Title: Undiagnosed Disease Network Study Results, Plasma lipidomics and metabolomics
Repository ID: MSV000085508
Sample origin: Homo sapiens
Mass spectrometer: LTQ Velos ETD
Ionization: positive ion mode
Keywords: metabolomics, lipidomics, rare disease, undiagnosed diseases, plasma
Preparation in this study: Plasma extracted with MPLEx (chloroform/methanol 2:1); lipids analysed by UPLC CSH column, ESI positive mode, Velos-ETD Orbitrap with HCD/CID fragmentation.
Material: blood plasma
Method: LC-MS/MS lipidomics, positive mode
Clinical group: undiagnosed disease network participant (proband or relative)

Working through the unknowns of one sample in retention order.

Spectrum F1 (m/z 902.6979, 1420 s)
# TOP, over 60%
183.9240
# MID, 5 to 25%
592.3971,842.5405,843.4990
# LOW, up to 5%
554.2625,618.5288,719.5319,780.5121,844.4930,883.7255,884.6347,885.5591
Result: Best ion formula, uncertain: C54H97NO7P+. This scan alone may not settle the call. Some main peaks are unassigned, so the spectrum may be mixed.

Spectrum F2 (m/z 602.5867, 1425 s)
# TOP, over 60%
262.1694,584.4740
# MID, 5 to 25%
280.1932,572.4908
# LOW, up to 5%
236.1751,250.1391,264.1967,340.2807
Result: Ion formula C40H76NO2+; adduct and structure open. This scan alone may not settle the call. Some main peaks are unassigned, so the spectrum may be mixed.

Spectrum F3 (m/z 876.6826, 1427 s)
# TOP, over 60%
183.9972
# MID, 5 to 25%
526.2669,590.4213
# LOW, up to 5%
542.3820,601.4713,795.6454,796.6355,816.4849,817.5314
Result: Best ion formula, uncertain: C52H95NO7P+. This scan alone may not settle the call. Some main peaks are unassigned, so the spectrum may be mixed.

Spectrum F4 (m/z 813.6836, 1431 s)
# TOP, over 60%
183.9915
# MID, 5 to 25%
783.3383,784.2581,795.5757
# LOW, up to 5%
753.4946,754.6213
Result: Best ion formula, uncertain: C47H94N2O6P+. This scan alone may not settle the call. (p = 0.71).
Peaks: 183.9915 = C7H5O4P+•

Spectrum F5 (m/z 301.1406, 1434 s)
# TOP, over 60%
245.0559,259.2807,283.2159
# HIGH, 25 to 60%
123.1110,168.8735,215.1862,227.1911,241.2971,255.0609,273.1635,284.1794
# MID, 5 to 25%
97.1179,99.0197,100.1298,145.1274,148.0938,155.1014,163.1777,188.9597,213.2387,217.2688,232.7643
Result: Ion formula C16H22NaO4+; adduct and structure open. This ion alone may not settle the call. Some main peaks are unassigned, so the spectrum may be mixed.

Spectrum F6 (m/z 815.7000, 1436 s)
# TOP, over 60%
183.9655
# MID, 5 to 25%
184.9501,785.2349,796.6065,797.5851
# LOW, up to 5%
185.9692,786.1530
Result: Best ion formula, uncertain: C47H96N2O6P+. This scan alone may not settle the call.

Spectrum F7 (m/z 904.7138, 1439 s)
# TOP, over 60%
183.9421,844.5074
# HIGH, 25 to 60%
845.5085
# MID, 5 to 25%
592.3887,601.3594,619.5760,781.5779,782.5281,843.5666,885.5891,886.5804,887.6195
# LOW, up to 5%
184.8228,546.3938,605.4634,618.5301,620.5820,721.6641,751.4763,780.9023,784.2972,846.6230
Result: Best ion formula, uncertain: C54H99NO7P+. This scan alone may not settle the call. Some main peaks are unassigned, so the spectrum may be mixed.

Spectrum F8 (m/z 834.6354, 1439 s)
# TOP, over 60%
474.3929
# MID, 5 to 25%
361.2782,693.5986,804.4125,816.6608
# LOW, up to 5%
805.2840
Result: Ion formula C49H89NO7P+; adduct and structure open. This scan alone may not settle the call.

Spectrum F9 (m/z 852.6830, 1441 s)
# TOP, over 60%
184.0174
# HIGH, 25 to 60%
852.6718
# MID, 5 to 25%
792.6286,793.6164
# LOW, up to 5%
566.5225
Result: Best ion formula, uncertain: C50H95NO7P+. This scan alone may not settle the call.

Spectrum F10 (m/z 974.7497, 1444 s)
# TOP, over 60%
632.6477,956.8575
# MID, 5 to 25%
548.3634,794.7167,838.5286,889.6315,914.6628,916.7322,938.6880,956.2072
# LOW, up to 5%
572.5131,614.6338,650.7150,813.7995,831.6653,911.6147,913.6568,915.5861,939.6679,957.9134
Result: Best ion formula, uncertain: C54H104NO13+. This scan alone may not settle the call. Some main peaks are unassigned, so the spectrum may be mixed.

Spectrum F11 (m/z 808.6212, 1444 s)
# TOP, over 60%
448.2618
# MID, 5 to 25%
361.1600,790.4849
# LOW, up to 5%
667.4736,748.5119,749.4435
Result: Ion formula C47H87NO7P+; adduct and structure open. This scan alone may not settle the call.

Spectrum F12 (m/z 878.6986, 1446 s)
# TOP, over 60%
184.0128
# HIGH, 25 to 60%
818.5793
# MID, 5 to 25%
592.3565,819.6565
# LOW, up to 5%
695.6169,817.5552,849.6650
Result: Best ion formula, uncertain: C52H97NO7P+. This scan alone may not settle the call. (p = 0.79)

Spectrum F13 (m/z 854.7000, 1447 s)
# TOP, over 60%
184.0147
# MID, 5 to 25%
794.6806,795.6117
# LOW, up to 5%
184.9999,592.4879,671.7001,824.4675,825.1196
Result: Best ion formula, uncertain: C50H97NO7P+. This scan alone may not settle the call. (p = 0.72).
Peaks: 794.6806 = C48H93NO5P+ (C2H4O2 lost); 184.9999 = C7H6O4P+

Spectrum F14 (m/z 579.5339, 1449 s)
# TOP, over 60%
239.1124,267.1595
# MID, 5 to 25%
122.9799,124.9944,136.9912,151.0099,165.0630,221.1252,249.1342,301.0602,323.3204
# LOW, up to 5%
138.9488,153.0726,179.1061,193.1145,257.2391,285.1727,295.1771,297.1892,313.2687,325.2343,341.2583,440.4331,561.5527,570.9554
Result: Ion formula C37H71O4+; adduct and structure open. This scan alone may not settle the call. Some main peaks are unassigned, so the spectrum may be mixed.

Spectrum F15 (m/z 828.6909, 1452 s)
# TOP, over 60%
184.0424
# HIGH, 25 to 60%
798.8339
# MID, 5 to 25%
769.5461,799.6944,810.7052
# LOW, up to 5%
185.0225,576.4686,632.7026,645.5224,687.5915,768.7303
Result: Best ion formula, uncertain: C48H94NO9+. This ion alone may not settle the call. Some main peaks are unassigned, so the spectrum may be mixed.

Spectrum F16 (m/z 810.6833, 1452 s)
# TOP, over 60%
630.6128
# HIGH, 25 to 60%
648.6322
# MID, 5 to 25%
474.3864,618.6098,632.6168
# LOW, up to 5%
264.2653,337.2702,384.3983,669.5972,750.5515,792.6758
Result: Ion formula C48H92NO8+; adduct and structure open. This scan alone may not settle the call.

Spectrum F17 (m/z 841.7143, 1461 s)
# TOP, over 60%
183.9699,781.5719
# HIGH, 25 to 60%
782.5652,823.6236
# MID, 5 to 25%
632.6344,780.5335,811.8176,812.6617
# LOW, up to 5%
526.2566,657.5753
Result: Ion formula C49H98N2O6P+; adduct and structure open. This scan alone may not settle the call. Some main peaks are unassigned, so the spectrum may be mixed.

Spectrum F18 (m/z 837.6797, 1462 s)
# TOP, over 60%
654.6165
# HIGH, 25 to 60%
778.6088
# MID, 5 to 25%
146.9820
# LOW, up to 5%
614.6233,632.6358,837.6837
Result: Likely the lipid SM 42:1;O2 (C47H95N2O6P, [M+Na]+). (p = 0.83).
Peaks: 837.6837 = C47H95N2NaO6P+ precursor; 778.6088 = C44H86NNaO6P+ (C3H9N lost); 654.6165 = C42H81NNaO2+; 146.9820 = C2H5NaO4P+

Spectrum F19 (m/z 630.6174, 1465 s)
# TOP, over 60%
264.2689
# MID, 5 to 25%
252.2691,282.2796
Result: Tentatively the lipid Cer 42:2;O2 (C42H81NO3, [M+H-H2O]+). (p = 0.67).
Peaks: 282.2796 = C18H36NO+; 264.2689 = C18H34N+; 252.2691 = C17H34N+
